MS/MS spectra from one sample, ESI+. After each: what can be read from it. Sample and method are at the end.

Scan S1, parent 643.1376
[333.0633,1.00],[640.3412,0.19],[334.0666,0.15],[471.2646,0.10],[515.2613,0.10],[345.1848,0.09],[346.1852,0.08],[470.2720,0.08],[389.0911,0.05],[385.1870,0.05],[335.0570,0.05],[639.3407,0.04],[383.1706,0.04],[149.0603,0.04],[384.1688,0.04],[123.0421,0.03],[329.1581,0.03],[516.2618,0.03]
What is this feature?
[2M+Na]+ of C12H14N4O4S, probably Sulfadimethoxine, COc1cc(NS(=O)(=O)c2ccc(N)cc2)nc(OC)n1. Likely class: Benzene and substituted derivatives. This ion alone may not settle the call. Estimated probability 0.74. Eluted at 4.0 min.

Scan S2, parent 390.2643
[390.2644,1.00] = C23H36NO4+ precursor,[272.2011,0.34] = C18H26NO+,[290.2115,0.22] = C18H28NO2+,[273.2040,0.04],[244.2056,0.04] = C17H26N+,[291.2149,0.04],[101.0607,0.03] = C5H9O2+,[246.1461,0.02],[274.2166,0.01],[292.2209,0.01],[157.0161,0.01],[83.0522,0.01],[160.1124,0.01],[109.1010,0.01],[175.0370,0.01],[95.0849,0.01],[113.0584,0.01]
Identity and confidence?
Ion C23H36NO4+, likely [M+H]+ of C23H35NO4; structure open. Estimated probability 0.80. Eluted at 4.5 min.

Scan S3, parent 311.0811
[156.0772,1.00] = C6H10N3O2+ from *Nc1cc(OC)nc(OC)n1,[108.0449,0.44] = C6H6NO+,[156.0118,0.38] = C6H6NO2S+ from *S(=O)(=O)c1ccc(N)cc1,[92.0498,0.17] = C6H6N+ from *c1ccc(N)cc1,[311.0807,0.14] = C12H15N4O4S+ precursor,[154.0615,0.12] = C6H8N3O2+ from *Nc1cc(OC)nc(OC)n1,[245.1035,0.11] = C12H13N4O2+ (H2O2S lost),[173.0587,0.09],[218.0231,0.08] = C6H8N3O4S+ from *S(=O)(=O)Nc1cc(OC)nc(OC)n1,[157.0798,0.08],[155.0685,0.07],[230.0807,0.05],[127.0502,0.04] = C5H7N2O2+,[141.0537,0.04],[157.0154,0.03],[109.0481,0.03],[157.0485,0.02]
Identity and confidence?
[M+H]+ of C12H14N4O4S, probably Sulfadimethoxine, COc1cc(NS(=O)(=O)c2ccc(N)cc2)nc(OC)n1. Likely class: Benzene and substituted derivatives. Estimated probability 0.79. Eluted at 3.9 min.
Ranked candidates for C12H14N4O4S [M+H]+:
Sulfadimethoxine, COc1cc(NS(=O)(=O)c2ccc(N)cc2)nc(OC)n1, p=0.79
sulphamoprine, COc1cc(OC)nc(NS(=O)(=O)c2ccc(N)cc2)n1, p=0.09
Sulfadoxine, COc1ncnc(NS(=O)(=O)c2ccc(N)cc2)c1OC, p=0.05
other, p=0.07

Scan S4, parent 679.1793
[351.0831,1.00],[353.0973,0.17],[369.0948,0.17] = C18H18NaO7+,[349.0709,0.13],[352.0868,0.10],[373.0607,0.07],[333.0796,0.07] = C11H18NaO10+,[375.1520,0.05],[354.0977,0.05],[221.0978,0.04] = C16H13O+,[123.0436,0.04],[387.0798,0.04],[327.0918,0.04],[334.0786,0.03],[311.0904,0.03],[355.0475,0.03],[351.1787,0.03],[273.0737,0.03]
Which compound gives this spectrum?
Ion formula probably C36H32NaO12+. Estimated probability 0.58. Eluted at 3.5 min.

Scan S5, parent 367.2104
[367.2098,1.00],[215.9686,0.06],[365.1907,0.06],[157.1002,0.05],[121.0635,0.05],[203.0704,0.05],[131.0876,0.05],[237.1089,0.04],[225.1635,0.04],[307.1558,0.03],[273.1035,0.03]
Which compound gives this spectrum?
Ion formula probably C18H32NaO6+. A better scan would help confirm this. Eluted at 4.1 min.

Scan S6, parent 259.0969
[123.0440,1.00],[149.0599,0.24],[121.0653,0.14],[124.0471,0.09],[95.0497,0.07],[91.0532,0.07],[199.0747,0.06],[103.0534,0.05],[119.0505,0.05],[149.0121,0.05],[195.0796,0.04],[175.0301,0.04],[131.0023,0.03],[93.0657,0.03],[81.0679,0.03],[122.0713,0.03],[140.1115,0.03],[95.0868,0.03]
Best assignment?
Fragments with one fitting formula: 121.0653 C8H9O+, 95.0497 C6H7O+. Eluted at 4.0 min.

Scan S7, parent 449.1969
[133.0651,1.00] = C9H9O+,[145.0656,0.24] = C10H9O+,[239.1084,0.15] = C16H15O2+,[121.0658,0.15] = C8H9O+,[265.1230,0.12] = C18H17O2+,[107.0495,0.11] = C7H7O+,[171.0839,0.11],[319.1335,0.10] = C21H19O3+,[105.0694,0.09] = C8H9+,[413.1737,0.09] = C27H25O4+ (2 H2O lost),[301.1218,0.09] = C21H17O2+,[404.2852,0.08],[320.1324,0.07],[134.0666,0.07],[337.1449,0.06] = C21H21O4+,[293.1195,0.06] = C19H17O3+,[397.1435,0.06] = C26H21O4+ (CH8O2 lost),[275.1100,0.05]
Which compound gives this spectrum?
Ion C27H29O6+, likely [M+H]+ of C27H28O6; structure open. Estimated probability 0.86. Eluted at 4.4 min.

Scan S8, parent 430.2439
[216.1236,1.00] = C10H18NO4+,[159.0658,0.34] = C7H11O4+ from *CCOC(=O)CCC(=O)OC,[115.0400,0.17] = C5H7O3+ from *C(=O)CCC(=O)OC,[123.1168,0.16] = C9H15+,[217.1267,0.11],[430.2486,0.09] = C21H36NO8+ precursor,[81.0699,0.06] = C6H9+,[102.0915,0.06] = C5H12NO+,[160.0714,0.05],[99.0428,0.05],[242.1376,0.03],[176.0937,0.03],[116.0402,0.02],[298.2027,0.02],[123.0421,0.02],[84.0809,0.02]
Which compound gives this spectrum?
[M+H]+ of C21H35NO8, probably COC(=O)CCC(=O)OCCN1C(C)(C)CC(OC(=O)CCC(=O)OC)CC1(C)C. Likely class: Carboxylic acids and derivatives. Estimated probability 0.78. Eluted at 3.5 min.
Ranked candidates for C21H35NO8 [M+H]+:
COC(=O)CCC(=O)OCCN1C(C)(C)CC(OC(=O)CCC(=O)OC)CC1(C)C, p=0.78
other, p=0.22

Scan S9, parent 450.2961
[450.2963,1.00] = C24H40N3O5+ precursor,[404.2937,0.41] = C23H38N3O3+ (CH2O2 lost),[225.0918,0.40] = C15H13O2+,[110.0718,0.37] = C5H8N3+,[175.0770,0.26],[156.0778,0.24] = C6H10N3O2+,[297.1139,0.17],[406.3055,0.11] = C23H40N3O3+ (CO2 lost),[133.0661,0.11] = C9H9O+,[173.1349,0.08],[136.0635,0.08] = C7H8N2O+•,[415.1454,0.07],[269.1175,0.07],[405.2809,0.07],[159.0823,0.06],[267.1023,0.06],[387.1631,0.06],[239.1095,0.06]
What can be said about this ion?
Ion formula probably C24H40N3O5+. A better scan would help confirm this. Estimated probability 0.90. Eluted at 4.2 min.

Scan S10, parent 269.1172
[175.0765,1.00] = C11H11O2+ (C6H6O lost),[133.0637,0.18],[107.0489,0.16] = C7H7O+,[176.0793,0.11],[209.0986,0.10],[147.0794,0.10],[212.0770,0.09],[161.0588,0.09],[269.1187,0.08] = C17H17O3+ precursor,[91.0551,0.08] = C7H7+,[162.0676,0.07],[251.1126,0.07],[121.0641,0.07],[133.1007,0.05] = C10H13+,[119.0847,0.05],[194.0760,0.05],[149.0147,0.04],[131.0834,0.04]
What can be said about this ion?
Ion formula C17H17O3+; adduct and structure open. A better scan would help confirm this. Estimated probability 0.98. Eluted at 4.4 min.
Ranked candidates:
Diphenolic acid, CC(CCC(=O)O)(c1ccc(O)cc1)c1ccc(O)cc1 as [M+H-H2O]+, p=0.30
CC(=O)C(=Cc1ccc(O)cc1)Cc1ccc(O)cc1 as [M+H]+, p=0.03
other, p=0.67

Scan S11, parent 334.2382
[334.2384,1.00] = C20H32NO3+ precursor,[272.2007,0.14] = C18H26NO+ (C2H6O2 lost),[190.1254,0.06],[290.2132,0.03] = C18H28NO2+ (C2H4O lost),[177.1133,0.02],[176.1047,0.02],[162.0907,0.02],[244.2050,0.02],[118.0661,0.02] = C8H8N+,[191.1250,0.02],[132.0798,0.01],[273.2047,0.01],[146.0970,0.01] = C10H12N+,[204.1370,0.01],[236.0735,0.01],[209.0483,0.01],[247.1582,0.01],[133.1001,0.01]
What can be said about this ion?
Ion formula C20H32NO3+; adduct and structure open. A better scan would help confirm this. Estimated probability 0.95. Eluted at 4.3 min.

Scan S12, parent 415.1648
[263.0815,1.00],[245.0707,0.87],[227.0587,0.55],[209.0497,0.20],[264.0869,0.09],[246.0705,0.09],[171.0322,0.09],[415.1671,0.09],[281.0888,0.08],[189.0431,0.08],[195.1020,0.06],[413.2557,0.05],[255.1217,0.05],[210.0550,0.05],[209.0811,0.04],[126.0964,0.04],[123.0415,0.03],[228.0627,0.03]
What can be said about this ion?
Tentative formulas, best first: C17H27N4O6S+, score 0.13. Eluted at 3.6 min.

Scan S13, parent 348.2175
[348.2174,1.00] = C20H30NO4+ precursor,[230.1546,0.83] = C15H20NO+,[248.1654,0.19] = C15H22NO2+,[231.1577,0.12],[101.0602,0.08] = C5H9O2+,[249.1693,0.06],[118.0652,0.05] = C8H8N+,[83.0514,0.05],[267.1021,0.05],[193.0532,0.04],[173.0958,0.03],[119.0729,0.03],[131.0882,0.03],[218.1184,0.03],[121.0992,0.03],[249.0918,0.02],[102.0672,0.02],[202.1582,0.02]
Identity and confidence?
Ion formula probably C20H30NO4+. Estimated probability 0.89. Eluted at 3.8 min.
Ranked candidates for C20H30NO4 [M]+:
O=C(O)CCCCCCCC=Cc1cccc[n+]1CCCCC(=O)O (in silico), p=0.13
O=C(O)CCCCCCCC=Cc1ccc[n+](CCCCC(=O)O)c1 (in silico), p=0.04
other, p=0.83

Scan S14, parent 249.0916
[231.0811,1.00] = C17H11O+ (H2O lost),[232.0865,0.30],[221.0974,0.29] = C16H13O+ (CO lost),[203.0852,0.28] = C16H11+ (CH2O2 lost),[202.0762,0.27],[249.0919,0.23] = C17H13O2+ precursor,[235.0759,0.12] = C16H11O2+ (CH2 lost),[193.0997,0.09],[219.0839,0.08],[233.0887,0.07],[222.1002,0.06],[206.0717,0.05],[178.0783,0.05],[247.0783,0.04],[207.0783,0.03],[205.0657,0.03],[234.0679,0.03],[220.0870,0.03]
Identity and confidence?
Ion C17H13O2+, likely [M+H]+ of C17H12O2; structure open. Estimated probability 0.86. Eluted at 3.7 min.
Ranked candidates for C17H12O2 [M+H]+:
3,3'-spirobi[indene]-4,4'-diol, Oc1cccc2c1C1(C=C2)C=Cc2cccc(O)c21, p=0.08
10,12-dihydrobenzo[b]xanthen-9-one, O=C1C=Cc2cc3c(cc2C1)Cc1ccccc1O3, p=0.06
other, p=0.86

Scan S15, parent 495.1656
[423.1233,1.00] = C27H19O5+ (H8O4 lost),[424.1263,0.34],[413.1375,0.26] = C26H21O5+ (CH6O4 lost),[395.1279,0.16] = C26H19O4+,[459.1469,0.12] = C27H23O7+ (2 H2O lost),[441.1333,0.08] = C27H21O6+ (3 H2O lost),[371.1277,0.07] = C24H19O4+,[251.0705,0.06] = C16H11O3+,[396.1321,0.06],[414.1423,0.06],[381.1100,0.06],[425.1281,0.05],[405.1114,0.04] = C27H17O4+ (H10O5 lost),[367.1344,0.04] = C25H19O3+,[353.1188,0.04] = C24H17O3+,[442.1389,0.03],[252.0768,0.03],[460.1474,0.03]
Which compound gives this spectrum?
Ion formula probably C27H27O9+. Estimated probability 0.52. Eluted at 3.9 min.

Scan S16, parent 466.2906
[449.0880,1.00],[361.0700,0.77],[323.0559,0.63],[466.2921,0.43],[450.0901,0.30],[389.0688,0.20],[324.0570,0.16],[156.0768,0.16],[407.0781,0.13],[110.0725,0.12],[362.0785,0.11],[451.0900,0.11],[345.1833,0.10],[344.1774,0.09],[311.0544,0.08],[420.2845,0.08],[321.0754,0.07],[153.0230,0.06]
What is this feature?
Ion formula probably C24H40N3O6+. A better scan would help confirm this. Some main peaks are unassigned, so the spectrum may be mixed. Eluted at 3.9 min.

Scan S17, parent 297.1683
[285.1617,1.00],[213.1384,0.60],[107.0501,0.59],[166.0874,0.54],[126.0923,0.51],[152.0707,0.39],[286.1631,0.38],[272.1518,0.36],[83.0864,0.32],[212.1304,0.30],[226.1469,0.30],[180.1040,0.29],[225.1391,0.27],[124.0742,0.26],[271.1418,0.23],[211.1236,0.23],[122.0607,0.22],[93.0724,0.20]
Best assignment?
Fragments with one fitting formula: 126.0923 C7H12NO+, 122.0607 C7H8NO+, 83.0864 C6H11+. Eluted at 4.2 min.

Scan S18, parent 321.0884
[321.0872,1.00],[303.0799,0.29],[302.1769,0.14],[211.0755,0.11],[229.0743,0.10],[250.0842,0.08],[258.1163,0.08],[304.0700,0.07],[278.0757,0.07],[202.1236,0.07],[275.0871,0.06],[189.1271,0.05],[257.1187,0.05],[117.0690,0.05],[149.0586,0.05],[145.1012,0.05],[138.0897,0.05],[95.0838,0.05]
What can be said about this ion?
Ion formula C18H13N2O4+; adduct and structure open. A better scan would help confirm this. Eluted at 3.7 min.

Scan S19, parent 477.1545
[423.1223,1.00] = C27H19O5+ (3 H2O lost),[413.1370,0.33],[424.1251,0.33],[395.1266,0.16],[441.1321,0.16] = C27H21O6+ (2 H2O lost),[459.1459,0.10] = C27H23O7+ (H2O lost),[251.0699,0.10] = C16H11O3+,[367.1367,0.09],[405.1090,0.08],[371.1342,0.07],[396.1273,0.06],[414.1512,0.06],[237.0833,0.06],[353.1144,0.06],[382.1211,0.05],[363.0990,0.05],[415.1508,0.05],[175.0782,0.05]
Annotation?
Ion formula probably C27H25O8+. A better scan would help confirm this. Estimated probability 0.74. Eluted at 3.9 min.

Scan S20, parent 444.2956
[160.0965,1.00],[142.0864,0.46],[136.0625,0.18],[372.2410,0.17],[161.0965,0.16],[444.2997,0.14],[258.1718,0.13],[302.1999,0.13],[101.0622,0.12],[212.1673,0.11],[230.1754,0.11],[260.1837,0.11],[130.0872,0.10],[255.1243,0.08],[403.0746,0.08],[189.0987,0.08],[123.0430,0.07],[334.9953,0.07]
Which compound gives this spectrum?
Fragments with one fitting formula: 130.0872 C6H12NO2+. Eluted at 4.1 min.

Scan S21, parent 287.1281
[175.0758,1.00] = C11H11O2+,[225.0915,0.22] = C15H13O2+ (C2H6O2 lost),[133.0640,0.20],[147.0808,0.14] = C10H11O+,[107.0474,0.13],[176.0801,0.12],[179.0852,0.10] = C14H11+,[93.0718,0.10],[269.1150,0.09],[210.0685,0.09],[212.0824,0.07],[162.0665,0.07],[209.1038,0.07],[227.1081,0.06] = C15H15O2+ (C2H4O2 lost),[145.0665,0.06],[251.1050,0.06],[131.0502,0.06] = C9H7O+,[182.0721,0.06]
What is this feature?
Tentatively Diphenolic acid, CC(CCC(=O)O)(c1ccc(O)cc1)c1ccc(O)cc1 (C17H18O4, [M+H]+). Estimated probability 0.56. Eluted at 4.4 min.
Ranked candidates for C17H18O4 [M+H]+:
Diphenolic acid, CC(CCC(=O)O)(c1ccc(O)cc1)c1ccc(O)cc1, p=0.56
other, p=0.44

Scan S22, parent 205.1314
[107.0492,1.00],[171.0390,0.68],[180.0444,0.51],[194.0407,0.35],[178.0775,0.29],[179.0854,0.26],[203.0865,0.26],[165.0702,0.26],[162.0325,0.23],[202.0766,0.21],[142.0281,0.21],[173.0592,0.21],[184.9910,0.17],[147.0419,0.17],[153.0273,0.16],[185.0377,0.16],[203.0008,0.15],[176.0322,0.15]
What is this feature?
Ion formula probably C10H18N2NaO+. This ion alone may not settle the call. Some main peaks are unassigned, so the spectrum may be mixed. Eluted at 3.7 min.

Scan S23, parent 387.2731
[205.1318,1.00] = C10H18N2NaO+,[178.1216,0.32],[295.0947,0.14],[267.1031,0.13],[343.0854,0.12],[206.1339,0.11],[339.0331,0.09],[385.2168,0.08],[369.0621,0.08],[355.0732,0.08],[325.0752,0.08],[340.0352,0.06],[367.0279,0.05],[321.0222,0.05],[179.1254,0.04],[149.0955,0.04],[370.0583,0.04],[357.0425,0.04]
Which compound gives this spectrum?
Ion formula C20H36N4NaO2+; adduct and structure open. A better scan would help confirm this. Estimated probability 0.96. Eluted at 3.7 min.

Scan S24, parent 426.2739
[301.1907,1.00] = C18H25N2O2+,[426.2745,0.46] = C25H36N3O3+ precursor,[302.1939,0.28],[272.1497,0.13],[122.0949,0.12],[300.1853,0.08],[241.1720,0.06] = C16H21N2+,[134.0968,0.06] = C9H12N+,[195.1004,0.05],[180.0991,0.04],[126.0920,0.04] = C7H12NO+,[291.1174,0.04],[285.1624,0.04],[123.0436,0.04],[123.0804,0.04],[213.1396,0.03],[247.0762,0.03],[171.0320,0.03]
Which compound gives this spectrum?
Ion formula probably C25H36N3O3+. Estimated probability 0.69. Eluted at 4.4 min.

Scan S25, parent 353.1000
[353.1003,1.00] = C18H18NaO6+ precursor,[267.1018,0.59] = C17H15O3+ (CH3NaO3 lost),[343.0842,0.43],[268.1059,0.37],[249.0901,0.34] = C15H14NaO2+,[225.0920,0.30] = C15H13O2+,[326.0774,0.25] = C16H15NaO6+•,[325.0711,0.25] = C16H14NaO6+ (C2H4 lost),[344.0914,0.23],[226.0950,0.18],[250.0940,0.14],[339.0630,0.14],[295.0969,0.13] = C18H15O4+ (H3NaO2 lost),[267.0517,0.13],[251.0948,0.12],[221.0953,0.11] = C14H14NaO+,[231.0321,0.11],[222.1036,0.11] = C16H14O+•
What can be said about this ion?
Ion C18H18NaO6+, likely [M+Na]+ of C18H18O6; structure open. A better scan would help confirm this. Estimated probability 0.72. Eluted at 3.7 min.

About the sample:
Organism: Ceratotherium simum simum
MS platform: maXis
Study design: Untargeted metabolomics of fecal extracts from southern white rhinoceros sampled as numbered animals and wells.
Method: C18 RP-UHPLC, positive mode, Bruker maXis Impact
Material: feces
Extract: methanol
Study: SD Zoo - TheWilds - Maxis
Accession: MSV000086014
